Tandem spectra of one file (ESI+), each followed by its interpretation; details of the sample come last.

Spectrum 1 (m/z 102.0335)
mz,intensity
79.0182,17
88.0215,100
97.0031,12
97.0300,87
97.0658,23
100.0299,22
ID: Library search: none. No confident formula. Elutes at 288 s.

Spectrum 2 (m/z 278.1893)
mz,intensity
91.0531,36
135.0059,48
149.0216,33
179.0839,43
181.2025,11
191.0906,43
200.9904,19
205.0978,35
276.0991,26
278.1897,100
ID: Ion formula probably C20H24N+. Elutes at 335 s.

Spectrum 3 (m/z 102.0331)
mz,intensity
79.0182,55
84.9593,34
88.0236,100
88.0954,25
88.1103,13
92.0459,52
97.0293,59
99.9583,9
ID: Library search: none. No confident formula. Elutes at 338 s.

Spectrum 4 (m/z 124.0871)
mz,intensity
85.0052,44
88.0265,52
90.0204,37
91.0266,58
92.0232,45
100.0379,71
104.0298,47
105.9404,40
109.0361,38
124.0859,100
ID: Ion formula probably C6H10N3+. This scan alone may not settle the call. Some main peaks are unassigned, so the spectrum may be mixed. Elutes at 387 s.

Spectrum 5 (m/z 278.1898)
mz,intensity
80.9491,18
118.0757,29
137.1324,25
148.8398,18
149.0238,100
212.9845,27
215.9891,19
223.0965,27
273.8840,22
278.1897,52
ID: Ion formula probably C20H24N+. This scan alone may not settle the call. Some main peaks are unassigned, so the spectrum may be mixed. Elutes at 389 s.

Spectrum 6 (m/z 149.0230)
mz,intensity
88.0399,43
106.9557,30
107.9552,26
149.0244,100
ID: Ion formula probably C8H5O3+. This scan alone may not settle the call. Elutes at 393 s.

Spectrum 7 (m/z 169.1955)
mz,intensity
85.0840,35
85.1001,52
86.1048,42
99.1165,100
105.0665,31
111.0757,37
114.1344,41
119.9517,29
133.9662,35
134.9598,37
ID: Ion formula probably C12H25+. Some main peaks are unassigned, so the spectrum may be mixed. Elutes at 404 s.

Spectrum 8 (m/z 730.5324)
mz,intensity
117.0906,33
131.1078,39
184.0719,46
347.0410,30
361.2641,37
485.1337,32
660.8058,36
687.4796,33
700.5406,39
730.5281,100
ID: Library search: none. Ranked ion formulas (unconfirmed): C40H77NO8P+ (score 0.08, explains 67%). Elutes at 455 s.

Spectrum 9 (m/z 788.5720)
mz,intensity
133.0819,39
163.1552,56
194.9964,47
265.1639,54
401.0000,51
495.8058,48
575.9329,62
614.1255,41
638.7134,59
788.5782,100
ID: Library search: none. No confident formula. Elutes at 471 s.

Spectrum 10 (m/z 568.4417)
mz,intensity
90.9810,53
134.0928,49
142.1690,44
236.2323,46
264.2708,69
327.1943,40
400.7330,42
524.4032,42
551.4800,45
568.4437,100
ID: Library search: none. No confident formula. Elutes at 481 s.

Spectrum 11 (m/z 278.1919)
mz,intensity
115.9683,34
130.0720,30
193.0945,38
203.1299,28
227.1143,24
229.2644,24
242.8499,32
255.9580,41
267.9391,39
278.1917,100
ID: Ion formula probably C20H24N+. This scan alone may not settle the call. Some main peaks are unassigned, so the spectrum may be mixed. Elutes at 490 s.

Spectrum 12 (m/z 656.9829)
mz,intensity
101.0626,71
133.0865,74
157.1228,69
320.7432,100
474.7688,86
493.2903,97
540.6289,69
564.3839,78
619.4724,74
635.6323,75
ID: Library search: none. No confident formula. Elutes at 496 s.

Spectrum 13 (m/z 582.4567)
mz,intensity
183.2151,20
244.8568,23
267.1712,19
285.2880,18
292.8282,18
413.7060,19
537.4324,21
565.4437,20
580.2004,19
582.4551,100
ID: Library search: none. No confident formula. Neutral losses: CH3NO to 537.4324. Elutes at 500 s.

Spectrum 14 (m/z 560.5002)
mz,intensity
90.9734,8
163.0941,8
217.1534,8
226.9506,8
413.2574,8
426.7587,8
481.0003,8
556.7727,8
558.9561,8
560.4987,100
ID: Composition C34H67NNaO3+; not identified further. Another ion of the same compound would help confirm this. Elutes at 521 s.

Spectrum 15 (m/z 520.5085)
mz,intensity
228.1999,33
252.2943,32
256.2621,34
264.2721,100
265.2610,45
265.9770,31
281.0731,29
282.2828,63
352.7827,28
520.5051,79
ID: Composition C34H66NO2+; not identified further. Some main peaks are unassigned, so the spectrum may be mixed. Elutes at 523 s.

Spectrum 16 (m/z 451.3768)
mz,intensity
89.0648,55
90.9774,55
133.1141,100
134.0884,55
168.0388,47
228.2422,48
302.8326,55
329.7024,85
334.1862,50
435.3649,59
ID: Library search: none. No confident formula. Elutes at 526 s.

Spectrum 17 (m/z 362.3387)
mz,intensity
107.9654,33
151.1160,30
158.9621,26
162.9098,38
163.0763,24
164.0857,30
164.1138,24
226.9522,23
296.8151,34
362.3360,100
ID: Ion formula probably C22H45NNaO+. Another ion of the same compound would help confirm this. Some main peaks are unassigned, so the spectrum may be mixed. Elutes at 536 s.

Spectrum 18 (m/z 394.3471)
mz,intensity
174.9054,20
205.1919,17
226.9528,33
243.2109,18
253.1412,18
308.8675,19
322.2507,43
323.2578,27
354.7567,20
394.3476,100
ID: Likely formula C28H43N ([M+H]+, ion C28H44N+). Some main peaks are unassigned, so the spectrum may be mixed. Elutes at 539 s.

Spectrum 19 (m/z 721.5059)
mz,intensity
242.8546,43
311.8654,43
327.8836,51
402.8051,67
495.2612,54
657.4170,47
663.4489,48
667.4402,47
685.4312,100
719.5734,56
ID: Ion formula probably C44H70N2O4P+. Another ion of the same compound would help confirm this. Some main peaks are unassigned, so the spectrum may be mixed. Elutes at 551 s.

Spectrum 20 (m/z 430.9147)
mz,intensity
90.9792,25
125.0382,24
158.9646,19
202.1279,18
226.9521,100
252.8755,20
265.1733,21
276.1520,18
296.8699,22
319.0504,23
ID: Reads as inorganic or metal-containing ion. This scan alone may not settle the call. Confidence 0.73. Elutes at 590 s.

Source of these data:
Species named by the depositors: Homo sapiens
MS platform: maXis
Preparation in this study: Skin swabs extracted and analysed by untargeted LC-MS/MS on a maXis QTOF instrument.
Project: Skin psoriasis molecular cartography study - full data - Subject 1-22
